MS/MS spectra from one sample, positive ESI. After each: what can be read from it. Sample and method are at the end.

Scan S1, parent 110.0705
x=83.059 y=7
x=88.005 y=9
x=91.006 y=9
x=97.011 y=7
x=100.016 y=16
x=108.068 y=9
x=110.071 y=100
Tentative composition C5H8N3+. It comes off at 9.0 min.

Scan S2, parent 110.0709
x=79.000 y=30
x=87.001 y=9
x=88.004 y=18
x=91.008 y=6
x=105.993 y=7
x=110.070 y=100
Tentative composition C5H8N3+. It comes off at 9.0 min.

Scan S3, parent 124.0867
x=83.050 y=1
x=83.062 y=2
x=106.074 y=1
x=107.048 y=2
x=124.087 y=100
Composition C6H10N3+; not identified further. This scan alone may not settle the call. It comes off at 9.1 min.

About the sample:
Source given for the study: Homo sapiens
MS platform: maXis
Study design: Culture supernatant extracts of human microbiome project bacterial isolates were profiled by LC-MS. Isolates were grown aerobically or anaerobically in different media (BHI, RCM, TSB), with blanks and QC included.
Sample: strain: Acinetobacter radioresistens SK82; setting: aerobic; method: C18 reverse phase, positive ESI, maXis Impact HD; medium: brain heart infusion broth; material: culture supernatant; extract: SPE, 100% methanol elution
Data set: HMP cultures full set
